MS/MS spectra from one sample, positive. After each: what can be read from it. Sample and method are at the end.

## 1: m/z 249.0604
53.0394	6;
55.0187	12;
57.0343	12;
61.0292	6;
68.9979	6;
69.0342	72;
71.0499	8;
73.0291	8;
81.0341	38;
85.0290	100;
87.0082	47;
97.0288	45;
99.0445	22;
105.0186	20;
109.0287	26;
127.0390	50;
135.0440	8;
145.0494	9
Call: [M+H-H2O]+ of C9H14O9; a weak lead is O=C(O)CC(=O)OCC1OC(O)C(O)C(O)C1O or something close to it. (p = 0.53). CE 27.5.
Structure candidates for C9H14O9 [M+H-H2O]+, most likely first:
O=C(O)CC(=O)OCC1OC(O)C(O)C(O)C1O: 53%
O=CC(O)C(O)C(O)C(O)COC(=O)CC(=O)O: 4%
other: 43%
Fragment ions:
53.0394: C4H5+
55.0187: C3H3O+
57.0343: C3H5O+
61.0292: C2H5O2+
68.9979: C3HO2+
69.0342: C4H5O+
71.0499: C4H7O+
73.0291: C3H5O2+
81.0341: C5H5O+
85.0290: C4H5O2+
87.0082: C3H3O3+
97.0288: C5H5O2+
99.0445: C5H7O2+
105.0186: C3H5O4+
109.0287: C6H5O2+
127.0390: C6H7O3+
135.0440: C8H7O2+
145.0494: C6H9O4+

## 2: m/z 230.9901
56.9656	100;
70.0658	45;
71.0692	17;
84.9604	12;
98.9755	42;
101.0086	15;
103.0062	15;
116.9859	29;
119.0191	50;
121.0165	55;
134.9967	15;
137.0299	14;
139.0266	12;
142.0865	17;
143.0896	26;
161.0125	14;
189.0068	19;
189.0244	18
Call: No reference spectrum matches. Formula: undetermined. CE 27.5.

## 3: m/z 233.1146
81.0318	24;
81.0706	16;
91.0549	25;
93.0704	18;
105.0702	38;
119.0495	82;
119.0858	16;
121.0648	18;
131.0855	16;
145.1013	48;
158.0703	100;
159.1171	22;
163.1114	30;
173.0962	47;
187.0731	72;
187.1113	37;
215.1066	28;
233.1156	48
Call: Tentative composition C12H18NaO3+. (p = 0.84). CE 27.5.
Fragment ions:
81.0318: C3H6NaO+
81.0706: C6H9+
91.0549: C7H7+
93.0704: C7H9+
105.0702: C8H9+
119.0495: C8H7O+
119.0858: C9H11+
121.0648: C8H9O+
131.0855: C10H11+
145.1013: C11H13+
158.0703: C9H11NaO+•
159.1171: C12H15+
163.1114: C11H15O+
173.0962: C12H13O+
187.0731: C10H12NaO2+
233.1156: C12H18NaO3+ precursor

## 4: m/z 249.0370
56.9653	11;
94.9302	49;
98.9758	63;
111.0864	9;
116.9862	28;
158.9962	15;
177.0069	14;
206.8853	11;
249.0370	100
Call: Reads as inorganic or metal-containing ion. (p = 0.80). CE 27.5.

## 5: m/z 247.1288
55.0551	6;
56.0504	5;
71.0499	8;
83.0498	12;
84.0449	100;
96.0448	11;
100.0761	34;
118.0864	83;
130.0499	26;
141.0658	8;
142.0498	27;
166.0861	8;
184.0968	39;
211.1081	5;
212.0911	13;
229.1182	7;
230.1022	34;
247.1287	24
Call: [M+H]+ of C10H18N2O5; best candidate, uncertain: gamma-glutamylvaline, CC(C)C(NC(=O)CCC(N)C(=O)O)C(=O)O. (p = 0.68). CE 27.5.
Structure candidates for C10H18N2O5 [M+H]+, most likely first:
gamma-glutamylvaline, CC(C)C(NC(=O)CCC(N)C(=O)O)C(=O)O: 68%
2-amino-5-[[(1S)-1-carboxybutyl]amino]-5-oxopentanoic acid, CCCC(NC(=O)CCC(N)C(=O)O)C(=O)O: 8%
other: 24%
Fragment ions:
55.0551: C4H7+
56.0504: C3H6N+
71.0499: C4H7O+
83.0498: C5H7O+
84.0449: C4H6NO+
96.0448: C5H6NO+
100.0761: C5H10NO+
118.0864: C5H12NO2+
130.0499: C5H8NO3+
141.0658: C6H9N2O2+
142.0498: C6H8NO3+
166.0861: C9H12NO2+
184.0968: C9H14NO3+
211.1081: C10H15N2O3+
212.0911: C10H14NO4+
229.1182: C10H17N2O4+
230.1022: C10H16NO5+
247.1287: C10H19N2O5+ precursor

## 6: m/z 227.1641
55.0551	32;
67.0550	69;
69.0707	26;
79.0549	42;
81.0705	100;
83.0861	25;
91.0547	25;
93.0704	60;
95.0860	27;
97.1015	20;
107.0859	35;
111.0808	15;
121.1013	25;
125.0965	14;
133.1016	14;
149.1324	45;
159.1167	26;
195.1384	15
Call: C13H23O3+; most likely C13H22O3 as [M+H]+. No structure assigned. (p = 0.77). CE 27.5.
Fragment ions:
55.0551: C4H7+
67.0550: C5H7+
69.0707: C5H9+
79.0549: C6H7+
81.0705: C6H9+
83.0861: C6H11+
91.0547: C7H7+
93.0704: C7H9+
95.0860: C7H11+
97.1015: C7H13+
107.0859: C8H11+
111.0808: C7H11O+
121.1013: C9H13+
125.0965: C8H13O+
133.1016: C10H13+
149.1324: C11H17+
159.1167: C12H15+
195.1384: C12H19O2+

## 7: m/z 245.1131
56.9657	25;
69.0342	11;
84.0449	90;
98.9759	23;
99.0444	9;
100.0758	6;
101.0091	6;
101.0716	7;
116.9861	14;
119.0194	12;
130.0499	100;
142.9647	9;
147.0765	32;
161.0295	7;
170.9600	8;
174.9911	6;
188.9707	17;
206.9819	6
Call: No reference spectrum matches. Formula: undetermined. Fragments with one fitting formula: 147.0765 C5H11N2O3+, 130.0499 C5H8NO3+, 101.0716 C4H9N2O+, 100.0758 C5H10NO+, 99.0444 C5H7O2+, 84.0449 C4H6NO+, 69.0342 C4H5O+. Commonly read as 84.0449 (glutamate or glutamine fragment), though other structures fit. CE 27.5.

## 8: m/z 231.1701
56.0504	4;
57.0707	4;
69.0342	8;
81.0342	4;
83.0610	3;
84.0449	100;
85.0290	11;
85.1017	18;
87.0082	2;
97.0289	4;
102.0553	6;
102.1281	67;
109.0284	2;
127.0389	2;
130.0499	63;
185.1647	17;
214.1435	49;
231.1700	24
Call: [M+H]+ of C11H22N2O3; best candidate, uncertain: 2-amino-5-(hexylamino)-5-oxopentanoic acid, CCCCCCNC(=O)CCC(N)C(=O)O. (p = 0.55). CE 27.5.
Structure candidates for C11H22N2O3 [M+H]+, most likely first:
2-amino-5-(hexylamino)-5-oxopentanoic acid, CCCCCCNC(=O)CCC(N)C(=O)O: 55%
other: 45%
Fragment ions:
56.0504: C3H6N+
69.0342: C4H5O+
81.0342: C5H5O+
84.0449: C4H6NO+
85.0290: C4H5O2+
85.1017: C6H13+
97.0289: C5H5O2+
102.0553: C4H8NO2+
102.1281: C6H16N+
130.0499: C5H8NO3+
185.1647: C10H21N2O+
214.1435: C11H20NO3+
231.1700: C11H23N2O3+ precursor

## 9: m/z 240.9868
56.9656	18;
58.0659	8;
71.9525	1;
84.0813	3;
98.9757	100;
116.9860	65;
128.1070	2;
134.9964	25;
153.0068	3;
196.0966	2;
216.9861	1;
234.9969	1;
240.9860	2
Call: Reads as inorganic or metal-containing ion. (p = 0.80). CE 27.5.

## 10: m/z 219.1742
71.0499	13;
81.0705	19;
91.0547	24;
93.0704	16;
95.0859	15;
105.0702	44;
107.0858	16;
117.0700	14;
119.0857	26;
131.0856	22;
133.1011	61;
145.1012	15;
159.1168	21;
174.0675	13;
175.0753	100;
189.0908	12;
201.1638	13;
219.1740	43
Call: The ion is C15H23O+. (p = 1.00). CE 27.5.
Fragment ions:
71.0499: C4H7O+
81.0705: C6H9+
91.0547: C7H7+
93.0704: C7H9+
95.0859: C7H11+
105.0702: C8H9+
107.0858: C8H11+
117.0700: C9H9+
119.0857: C9H11+
131.0856: C10H11+
133.1011: C10H13+
145.1012: C11H13+
159.1168: C12H15+
201.1638: C15H21+
219.1740: C15H23O+ precursor

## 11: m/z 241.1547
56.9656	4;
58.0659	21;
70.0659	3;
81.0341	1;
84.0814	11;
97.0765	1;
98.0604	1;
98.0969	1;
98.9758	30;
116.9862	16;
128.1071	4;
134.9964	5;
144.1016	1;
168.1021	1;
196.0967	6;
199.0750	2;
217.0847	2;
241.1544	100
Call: Tentative composition C12H21N2O3+. This spectrum alone may not be enough to confirm it. CE 27.5.

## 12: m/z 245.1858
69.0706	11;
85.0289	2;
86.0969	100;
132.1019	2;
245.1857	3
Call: [M+H]+ of C12H24N2O3; a weak lead is H-Leu-Ile-OH, CCC(C)C(NC(=O)C(N)CC(C)C)C(=O)O or something close to it. (p = 0.52). CE 27.5.
Structure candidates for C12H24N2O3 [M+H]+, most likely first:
Isoleucylisoleucine, CCC(C)C(N)C(=O)NC(C(=O)O)C(C)CC: 6%
Leucylleucine, CC(C)CC(N)C(=O)NC(CC(C)C)C(=O)O: 5%
H-Leu-Ile-OH, CCC(C)C(NC(=O)C(N)CC(C)C)C(=O)O: 5%
H-Ile-Leu-OH, CCC(C)C(N)C(=O)NC(CC(C)C)C(=O)O: 4%
other: 80%
Fragment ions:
69.0706: C5H9+
86.0969: C5H12N+
245.1857: C12H25N2O3+ precursor

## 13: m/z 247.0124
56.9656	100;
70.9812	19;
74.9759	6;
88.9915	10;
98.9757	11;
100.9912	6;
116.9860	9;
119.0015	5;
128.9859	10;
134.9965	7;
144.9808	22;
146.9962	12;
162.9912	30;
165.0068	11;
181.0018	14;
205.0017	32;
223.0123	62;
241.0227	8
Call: Likely calcium adduct ion: CaC7H11O7+. (p = 0.93). CE 27.5.

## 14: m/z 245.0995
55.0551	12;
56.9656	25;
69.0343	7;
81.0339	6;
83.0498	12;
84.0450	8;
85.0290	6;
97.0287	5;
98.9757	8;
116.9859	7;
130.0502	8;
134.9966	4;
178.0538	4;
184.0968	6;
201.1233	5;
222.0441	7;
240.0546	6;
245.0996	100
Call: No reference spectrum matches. Formula: undetermined. Fragments with one fitting formula: 84.0450 C4H6NO+, 83.0498 C5H7O+, 81.0339 C5H5O+. Commonly read as 84.0450 (glutamate or glutamine fragment), though other structures fit. CE 27.5.

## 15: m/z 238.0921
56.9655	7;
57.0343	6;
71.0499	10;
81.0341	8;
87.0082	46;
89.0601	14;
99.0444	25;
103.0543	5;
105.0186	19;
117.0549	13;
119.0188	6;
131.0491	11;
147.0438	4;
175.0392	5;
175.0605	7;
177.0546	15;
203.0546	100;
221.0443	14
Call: Tentative composition C8H16NO7+. (p = 0.84). CE 27.5.
Fragment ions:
57.0343: C3H5O+
71.0499: C4H7O+
81.0341: C5H5O+
87.0082: C3H3O3+
89.0601: C4H9O2+
99.0444: C5H7O2+
105.0186: C3H5O4+
117.0549: C5H9O3+
175.0605: C7H11O5+
203.0546: C8H11O6+

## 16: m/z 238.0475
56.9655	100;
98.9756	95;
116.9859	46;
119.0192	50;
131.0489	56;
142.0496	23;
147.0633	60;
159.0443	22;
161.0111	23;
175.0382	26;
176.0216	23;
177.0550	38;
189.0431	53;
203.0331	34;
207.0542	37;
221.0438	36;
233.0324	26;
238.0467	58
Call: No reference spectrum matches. Formula: undetermined. Fragments with one fitting formula: 142.0496 C6H8NO3+. CE 27.5.

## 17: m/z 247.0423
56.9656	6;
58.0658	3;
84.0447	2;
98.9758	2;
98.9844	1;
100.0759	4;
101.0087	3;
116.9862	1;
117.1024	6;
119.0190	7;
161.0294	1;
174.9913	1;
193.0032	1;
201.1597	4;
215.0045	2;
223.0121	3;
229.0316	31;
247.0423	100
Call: Tentative composition C7H12NaO8+. This spectrum alone may not be enough to confirm it. (p = 0.74). CE 27.5.
Fragment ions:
229.0316: C7H10NaO7+
247.0423: C7H12NaO8+ precursor

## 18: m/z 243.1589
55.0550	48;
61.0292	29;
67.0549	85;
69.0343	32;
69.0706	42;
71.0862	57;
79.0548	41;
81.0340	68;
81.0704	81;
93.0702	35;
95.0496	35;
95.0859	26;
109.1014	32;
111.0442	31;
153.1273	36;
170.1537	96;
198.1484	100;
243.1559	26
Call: The ion is C13H23O4+. (p = 0.99). CE 27.5.
Fragment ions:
55.0550: C4H7+
61.0292: C2H5O2+
67.0549: C5H7+
69.0343: C4H5O+
69.0706: C5H9+
71.0862: C5H11+
79.0548: C6H7+
81.0340: C5H5O+
81.0704: C6H9+
93.0702: C7H9+
95.0496: C6H7O+
95.0859: C7H11+
109.1014: C8H13+
111.0442: C6H7O2+
153.1273: C10H17O+

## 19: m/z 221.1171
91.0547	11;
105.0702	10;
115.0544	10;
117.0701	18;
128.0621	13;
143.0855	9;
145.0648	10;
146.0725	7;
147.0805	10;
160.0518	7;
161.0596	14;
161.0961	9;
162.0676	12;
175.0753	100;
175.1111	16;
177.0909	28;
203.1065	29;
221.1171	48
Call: Tentative composition C13H17O3+. This spectrum alone may not be enough to confirm it. (p = 0.68). CE 27.5.
Fragment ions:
91.0547: C7H7+
105.0702: C8H9+
115.0544: C9H7+
117.0701: C9H9+
128.0621: C10H8+•
143.0855: C11H11+
145.0648: C10H9O+
147.0805: C10H11O+
161.0596: C10H9O2+
161.0961: C11H13O+
162.0676: C10H10O2+•
175.0753: C11H11O2+
175.1111: C12H15O+
177.0909: C11H13O2+
203.1065: C13H15O2+
221.1171: C13H17O3+ precursor

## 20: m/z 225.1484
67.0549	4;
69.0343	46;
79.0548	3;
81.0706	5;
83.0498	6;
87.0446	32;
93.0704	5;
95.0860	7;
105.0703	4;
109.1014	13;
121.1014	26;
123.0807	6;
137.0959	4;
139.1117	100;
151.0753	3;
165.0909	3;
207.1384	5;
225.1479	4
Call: C13H21O3+; most likely C13H20O3 as [M+H]+. No structure assigned. (p = 0.85). CE 27.5.
Fragment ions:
67.0549: C5H7+
69.0343: C4H5O+
81.0706: C6H9+
83.0498: C5H7O+
87.0446: C4H7O2+
93.0704: C7H9+
95.0860: C7H11+
105.0703: C8H9+
109.1014: C8H13+
121.1014: C9H13+
123.0807: C8H11O+
137.0959: C9H13O+
139.1117: C9H15O+
207.1384: C13H19O2+
225.1479: C13H21O3+ precursor

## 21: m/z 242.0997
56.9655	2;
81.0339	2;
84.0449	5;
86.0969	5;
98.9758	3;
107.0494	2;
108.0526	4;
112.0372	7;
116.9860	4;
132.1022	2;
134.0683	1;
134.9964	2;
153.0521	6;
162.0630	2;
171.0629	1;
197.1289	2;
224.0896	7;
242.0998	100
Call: [M+Na]+ of C9H17NO5; a weak lead is pantothenic acid, CC(C)(CO)C(O)C(=O)NCCC(=O)O or something close to it. (p = 0.65). CE 27.5.
Structure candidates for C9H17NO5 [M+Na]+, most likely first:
pantothenic acid, CC(C)(CO)C(O)C(=O)NCCC(=O)O: 43%
other: 57%
Fragment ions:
81.0339: C5H5O+
84.0449: C4H6NO+
86.0969: C5H12N+
107.0494: C7H7O+
112.0372: C3H7NNaO2+
132.1022: C6H14NO2+
153.0521: C6H10NaO3+
171.0629: C6H12NaO4+
224.0896: C9H15NNaO4+
242.0998: C9H17NNaO5+ precursor

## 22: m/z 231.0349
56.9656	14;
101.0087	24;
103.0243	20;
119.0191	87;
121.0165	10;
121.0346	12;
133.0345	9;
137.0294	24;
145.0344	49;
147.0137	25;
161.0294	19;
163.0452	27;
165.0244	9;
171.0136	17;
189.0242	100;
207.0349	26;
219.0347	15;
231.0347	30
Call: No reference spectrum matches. Formula: undetermined. Losses from the precursor: C2H2O to 189.0242, C2H4O2 to 171.0136, C3H2O3 to 145.0344. CE 27.5.

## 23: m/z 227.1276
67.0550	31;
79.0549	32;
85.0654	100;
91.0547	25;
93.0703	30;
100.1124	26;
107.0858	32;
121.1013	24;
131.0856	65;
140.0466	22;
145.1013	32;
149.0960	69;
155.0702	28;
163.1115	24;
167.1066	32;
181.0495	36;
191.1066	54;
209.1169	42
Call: Likely 12-hydroxyjasmonic acid, O=C(O)CC1CCC(=O)C1CC=CCCO (C12H18O4, [M+H]+). Likely class: Fatty Acyls. (p = 0.87). CE 27.5.
Structure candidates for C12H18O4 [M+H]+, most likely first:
12-hydroxyjasmonic acid, O=C(O)CC1CCC(=O)C1CC=CCCO: 87%
5-[2-(5-acetyloxolan-2-yl)ethyl]oxolan-2-one, CC(=O)C1CCC(CCC2CCC(=O)O2)O1: 3%
other: 10%
Fragment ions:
67.0550: C5H7+
79.0549: C6H7+
85.0654: C5H9O+
91.0547: C7H7+
93.0703: C7H9+
107.0858: C8H11+
121.1013: C9H13+
131.0856: C10H11+
140.0466: C7H8O3+•
145.1013: C11H13+
149.0960: C10H13O+
155.0702: C8H11O3+
163.1115: C11H15O+
167.1066: C10H15O2+
191.1066: C12H15O2+
209.1169: C12H17O3+

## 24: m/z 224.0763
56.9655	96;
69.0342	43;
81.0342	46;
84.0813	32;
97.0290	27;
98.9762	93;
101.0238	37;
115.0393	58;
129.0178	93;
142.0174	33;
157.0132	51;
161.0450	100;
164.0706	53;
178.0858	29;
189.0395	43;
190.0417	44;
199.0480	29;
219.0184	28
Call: Tentative composition C7H14NO7+. (p = 0.60). CE 27.5.
Fragment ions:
69.0342: C4H5O+
81.0342: C5H5O+
84.0813: C5H10N+
97.0290: C5H5O2+
101.0238: C4H5O3+
115.0393: C5H7O3+
129.0178: C5H5O4+
157.0132: C6H5O5+
161.0450: C6H9O5+
189.0395: C7H9O6+

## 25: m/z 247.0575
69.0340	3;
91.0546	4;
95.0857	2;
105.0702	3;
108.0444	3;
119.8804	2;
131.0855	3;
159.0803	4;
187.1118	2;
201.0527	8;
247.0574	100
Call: Tentative composition C11H12NaO5+. (p = 0.84). CE 27.5.
Structure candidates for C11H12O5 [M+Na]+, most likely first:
O=C(CC(O)C(=O)O)OCc1ccccc1: 11%
other: 89%
Fragment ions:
69.0340: C4H5O+
91.0546: C7H7+
95.0857: C7H11+
105.0702: C8H9+
201.0527: C10H10NaO3+
247.0574: C11H12NaO5+ precursor

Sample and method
Organism listed for the study: Stachyurus yunnanensis
Instrument: Q Exactive
Title: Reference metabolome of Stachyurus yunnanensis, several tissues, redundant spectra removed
